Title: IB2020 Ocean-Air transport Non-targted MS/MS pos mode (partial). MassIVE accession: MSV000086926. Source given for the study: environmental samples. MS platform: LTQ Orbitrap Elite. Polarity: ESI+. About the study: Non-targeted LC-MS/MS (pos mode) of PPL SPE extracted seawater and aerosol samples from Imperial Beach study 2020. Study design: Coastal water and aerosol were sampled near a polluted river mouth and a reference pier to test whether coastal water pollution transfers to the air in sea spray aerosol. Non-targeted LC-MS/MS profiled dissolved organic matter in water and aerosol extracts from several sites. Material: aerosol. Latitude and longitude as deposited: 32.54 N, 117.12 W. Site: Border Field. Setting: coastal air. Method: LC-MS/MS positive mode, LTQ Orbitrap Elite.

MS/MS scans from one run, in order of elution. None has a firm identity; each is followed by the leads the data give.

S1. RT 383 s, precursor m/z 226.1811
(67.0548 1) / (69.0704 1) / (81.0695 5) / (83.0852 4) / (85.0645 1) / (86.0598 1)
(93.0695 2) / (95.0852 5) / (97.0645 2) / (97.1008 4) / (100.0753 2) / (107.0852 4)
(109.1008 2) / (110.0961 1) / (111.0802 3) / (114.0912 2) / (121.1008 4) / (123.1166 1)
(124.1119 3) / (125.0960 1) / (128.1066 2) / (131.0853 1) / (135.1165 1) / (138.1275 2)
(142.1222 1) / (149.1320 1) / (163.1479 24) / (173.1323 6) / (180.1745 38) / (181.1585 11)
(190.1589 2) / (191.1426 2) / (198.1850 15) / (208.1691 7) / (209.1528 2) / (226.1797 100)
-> Precursor loses CO to 198.1850, CH3NO to 181.1585, CH2O2 to 180.1745. By mass alone: 163.1479 C12H19+, 138.1275 C9H16N+, 124.1119 C8H14N+, 121.1008 C9H13+, 114.0912 C6H12NO+, 111.0802 C7H11O+, 107.0852 C8H11+, 97.1008 C7H13+, 95.0852 C7H11+, 83.0852 C6H11+, 81.0695 C6H9+.

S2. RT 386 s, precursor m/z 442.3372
(59.0467 8) / (59.0496 49) <C3H7O+> / (99.0802 6) <C6H11O+> / (115.0749 6) <C6H11O2+> / (117.0907 100) <C6H13O2+> / (135.1009 5) <C6H15O3+>
(175.1325 34) <C9H19O3+> / (233.1744 7) <C12H25O4+> / (251.1852 5) <C12H27O5+> / (431.9975 4)
-> Tentatively PPG (7), CC(O)COC(C)COC(C)COC(C)COC(C)COC(C)COC(C)CO (C21H44O8, [M+NH4]+). Likely class: Organooxygen compounds. Estimated probability 0.50.
Structure candidates for C21H44O8 [M+NH4]+, most likely first: PPG (7), CC(O)COC(C)COC(C)COC(C)COC(C)COC(C)COC(C)CO: 0.50; CC(O)COCC(C)OCC(C)OCC(C)OCC(C)OCC(C)OCC(C)O: 0.06; something else: 0.44

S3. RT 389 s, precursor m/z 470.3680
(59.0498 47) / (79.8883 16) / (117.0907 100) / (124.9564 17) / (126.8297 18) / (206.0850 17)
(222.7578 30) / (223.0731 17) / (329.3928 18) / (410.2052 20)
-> Composition C23H52NO8+; not identified further. A better scan would help confirm this.

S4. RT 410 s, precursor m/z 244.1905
(71.0856 2) / (114.0910 100) <C6H12NO+> / (129.0907 5) <C7H13O2+> / (146.1173 40) <C7H16NO2+ (C6H10O lost)> / (183.1743 3) / (216.1034 2)
(226.0895 2) / (226.2526 15)
-> C13H26NO3+; most likely C13H25NO3 as [M+H]+. No structure assigned. Likely class: Fatty Acyls. Estimated probability 0.87.
Structure candidates for C13H25NO3 [M+H]+, most likely first: methyl 6-(hexanoylamino)hexanoate, CCCCCC(=O)NCCCCCC(=O)OC: 0.32; 6-(heptanoylamino)hexanoic acid, CCCCCCC(=O)NCCCCCC(=O)O: 0.06; methyl 6-(4-methylpentanoylamino)hexanoate, COC(=O)CCCCCNC(=O)CCC(C)C: 0.04; something else: 0.58

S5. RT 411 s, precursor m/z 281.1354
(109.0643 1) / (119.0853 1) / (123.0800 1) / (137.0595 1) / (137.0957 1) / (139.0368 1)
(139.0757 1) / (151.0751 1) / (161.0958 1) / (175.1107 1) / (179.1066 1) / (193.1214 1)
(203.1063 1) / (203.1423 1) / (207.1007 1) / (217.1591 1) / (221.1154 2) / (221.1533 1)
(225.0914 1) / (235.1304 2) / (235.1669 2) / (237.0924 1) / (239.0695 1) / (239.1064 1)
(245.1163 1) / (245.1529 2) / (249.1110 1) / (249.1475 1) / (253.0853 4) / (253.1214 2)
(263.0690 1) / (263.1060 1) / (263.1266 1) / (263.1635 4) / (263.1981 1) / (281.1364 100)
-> Tentative composition C13H22NaO5+. The call may need more than this one scan.

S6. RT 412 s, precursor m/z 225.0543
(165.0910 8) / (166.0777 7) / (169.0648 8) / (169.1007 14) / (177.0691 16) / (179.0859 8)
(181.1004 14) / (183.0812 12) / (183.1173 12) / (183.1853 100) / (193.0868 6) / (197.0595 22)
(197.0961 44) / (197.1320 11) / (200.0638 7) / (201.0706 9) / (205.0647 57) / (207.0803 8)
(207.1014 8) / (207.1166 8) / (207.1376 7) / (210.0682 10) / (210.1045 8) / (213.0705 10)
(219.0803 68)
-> Precursor loses CO to 197.0595.

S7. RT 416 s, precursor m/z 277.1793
(97.0645 3) <C6H9O+> / (109.0645 7) <C7H9O+> / (109.1010 1) / (111.0801 2) <C7H11O+> / (121.0646 2) <C8H9O+> / (121.1010 6) <C9H13+>
(123.0802 18) <C8H11O+> / (131.0853 2) / (139.1116 3) <C9H15O+> / (149.0960 3) <C10H13O+> / (167.1065 5) <C10H15O2+> / (173.1323 3) <C13H17+>
(203.1429 1) / (213.1636 13) <C16H21+ (CH2O2 + H2O lost)> / (231.1741 58) <C16H23O+ (CH2O2 lost)> / (232.1776 4) / (259.1690 5) <C17H23O2+ (H2O lost)> / (277.1794 100) <C17H25O3+ precursor>
-> Tentatively 13-Keto-8(14)-Podocarpen-18-oic acid, CC1(C(=O)O)CCCC2(C)C3CCC(=O)C=C3CCC12 (C17H24O3, [M+H]+). Estimated probability 0.60.
Structure candidates for C17H24O3 [M+H]+, most likely first: 13-Keto-8(14)-Podocarpen-18-oic acid, CC1(C(=O)O)CCCC2(C)C3CCC(=O)C=C3CCC12: 0.60; CC1(C(=O)O)CCC2C(CCC3=CC(=O)CCC32C)C1: 0.04; CC(C)=C1CC(C)(C(=O)O)C23CCCC12CC(=O)CC3: 0.03; something else: 0.33

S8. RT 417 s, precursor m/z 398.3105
(59.0489 70) <C3H7O+> / (73.0647 34) <C4H9O+> / (87.0801 43) <C5H11O+> / (89.0592 25) <C4H9O2+> / (101.0588 16) <C5H9O2+> / (101.0953 16) <C6H13O+>
(103.0750 85) <C5H11O2+> / (107.0851 11) <C8H11+> / (117.0904 45) <C6H13O2+> / (123.0416 11) / (125.0952 15) <C8H13O+> / (131.1059 39) <C7H15O2+>
(135.0791 18) / (145.1218 33) <C8H17O2+> / (161.1165 24) <C8H17O3+> / (161.9136 11) / (170.1532 44) <C10H20NO+> / (183.0416 12)
(184.1680 18) / (189.1468 19) / (193.0824 19) / (203.1041 11) / (209.0775 16) / (210.1486 16) <C12H20NO2+>
(212.1641 100) <C12H22NO2+> / (228.1582 19) / (235.1299 11) / (251.0879 14) / (279.1205 17) / (297.2155 29)
(335.1810 28) / (338.1012 11) / (354.2431 11) / (362.1646 11) / (383.9968 25) / (385.0002 17)
-> Composition C19H44NO7+; not identified further. Likely class: Organooxygen compounds. A better scan would help confirm this. Estimated probability 0.91.

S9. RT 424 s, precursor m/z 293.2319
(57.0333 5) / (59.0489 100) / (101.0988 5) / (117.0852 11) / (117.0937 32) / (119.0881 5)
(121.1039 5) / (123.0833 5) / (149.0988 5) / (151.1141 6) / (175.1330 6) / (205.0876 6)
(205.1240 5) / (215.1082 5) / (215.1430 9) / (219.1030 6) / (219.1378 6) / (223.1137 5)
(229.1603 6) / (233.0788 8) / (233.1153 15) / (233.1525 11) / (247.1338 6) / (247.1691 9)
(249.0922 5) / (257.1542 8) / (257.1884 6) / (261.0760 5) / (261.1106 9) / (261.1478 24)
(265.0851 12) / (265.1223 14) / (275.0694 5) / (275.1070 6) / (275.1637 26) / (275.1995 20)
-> C15H33O5+; most likely C15H32O5 as [M+H]+. No structure assigned.

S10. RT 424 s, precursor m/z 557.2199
(167.0695 2) / (195.0625 24) <C8H12NaO4+> / (213.0733 17) <C8H14NaO5+> / (281.0993 91) <C12H18NaO6+> / (299.1099 70) <C12H20NaO7+> / (367.1359 90) <C16H24NaO8+>
(385.1467 55) <C16H26NaO9+> / (453.1724 42) <C20H30NaO10+> / (471.1833 37) <C20H32NaO11+ (C4H6O2 lost)> / (557.2173 100) <C24H38NaO13+ precursor>
-> [M+Na]+ of C24H38O13, probably CC(O)CC(=O)OC(C)CC(=O)OC(C)CC(=O)OC(C)CC(=O)OC(C)CC(=O)OC(C)CC(=O)O. Likely class: Carboxylic acids and derivatives. Estimated probability 0.79.
Structure candidates for C24H38O13 [M+Na]+, most likely first: CC(O)CC(=O)OC(C)CC(=O)OC(C)CC(=O)OC(C)CC(=O)OC(C)CC(=O)OC(C)CC(=O)O: 0.79; something else: 0.21

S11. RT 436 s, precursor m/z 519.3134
(447.2920 14) <C21H44NaO8+ (C3H4O2 lost)> / (448.2950 1) / (519.3129 100) <C24H48NaO10+ precursor>
-> C24H48NaO10+; most likely C24H48O10 as [M+Na]+. No structure assigned. Likely class: Carboxylic acids and derivatives. Estimated probability 0.85.
Structure candidates for C24H48O10 [M+Na]+, most likely first: CC(O)COC(C)COC(C)COC(C)COC(C)COC(C)COC(C)COCCC(=O)O: 0.22; CC(O)COC(C)COC(C)COC(C)COC(C)COC(C)COC(C)COC(C)C(=O)O (in silico): 0.04; CCCCCCCOCCOCCOCCOCCOCCOCCOCCOCCC(=O)O: 0.03; CC(CO)OCC(C)OCC(C)OCC(C)OCC(C)OCC(C)OCC(C)OCCC(=O)O (in silico): 0.03; something else: 0.68

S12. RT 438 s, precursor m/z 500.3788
(57.0343 5) <C3H5O+> / (59.0469 18) / (59.0499 55) <C3H7O+> / (99.0806 6) <C6H11O+> / (115.0752 22) <C6H11O2+> / (117.0907 100) <C6H13O2+>
(157.1223 5) <C9H17O2+> / (175.1325 33) <C9H19O3+> / (233.1746 11) <C12H25O4+>
-> [M+NH4]+ of C24H50O9, probably PPG (8), CC(O)COC(C)COC(C)COC(C)COC(C)COC(C)COC(C)COC(C)CO. Likely class: Organooxygen compounds. Estimated probability 0.85.
Structure candidates for C24H50O9 [M+NH4]+, most likely first: PPG (8), CC(O)COC(C)COC(C)COC(C)COC(C)COC(C)COC(C)COC(C)CO: 0.85; something else: 0.15

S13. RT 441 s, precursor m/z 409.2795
(59.0499 3) / (101.0593 100) <C5H9O2+> / (117.0906 2)
-> C20H41O8+; most likely C20H40O8 as [M+H]+. No structure assigned. Estimated probability 0.79.

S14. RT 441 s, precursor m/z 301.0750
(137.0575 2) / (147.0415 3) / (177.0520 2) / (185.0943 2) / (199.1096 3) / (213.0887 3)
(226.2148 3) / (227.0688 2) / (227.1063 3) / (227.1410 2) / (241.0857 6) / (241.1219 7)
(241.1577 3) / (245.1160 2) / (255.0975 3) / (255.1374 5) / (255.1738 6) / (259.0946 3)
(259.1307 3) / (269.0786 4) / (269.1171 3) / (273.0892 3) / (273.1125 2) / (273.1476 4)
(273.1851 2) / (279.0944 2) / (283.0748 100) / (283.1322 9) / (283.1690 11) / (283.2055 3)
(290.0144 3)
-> Reads as calcium adduct ion (CaC12H20NO3Cl+). Estimated probability 0.58.

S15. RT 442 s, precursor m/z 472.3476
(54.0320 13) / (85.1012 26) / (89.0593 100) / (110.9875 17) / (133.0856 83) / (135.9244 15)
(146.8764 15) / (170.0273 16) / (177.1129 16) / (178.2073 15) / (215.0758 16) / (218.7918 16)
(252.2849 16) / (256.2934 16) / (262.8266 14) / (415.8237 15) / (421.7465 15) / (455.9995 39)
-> Composition C22H50NO9+; not identified further. A better scan would help confirm this.

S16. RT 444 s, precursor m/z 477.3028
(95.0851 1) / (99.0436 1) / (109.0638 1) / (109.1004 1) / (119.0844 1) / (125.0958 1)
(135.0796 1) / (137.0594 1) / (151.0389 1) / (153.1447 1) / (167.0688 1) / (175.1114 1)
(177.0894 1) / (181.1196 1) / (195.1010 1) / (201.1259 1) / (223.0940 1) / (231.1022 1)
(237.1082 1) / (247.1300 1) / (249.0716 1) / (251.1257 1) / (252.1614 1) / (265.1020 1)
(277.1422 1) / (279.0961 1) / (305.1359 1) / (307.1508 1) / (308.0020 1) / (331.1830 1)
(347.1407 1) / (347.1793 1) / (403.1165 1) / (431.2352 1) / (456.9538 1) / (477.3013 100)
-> Composition C22H46NaO9+; not identified further. Another ion of the same compound would help confirm this.
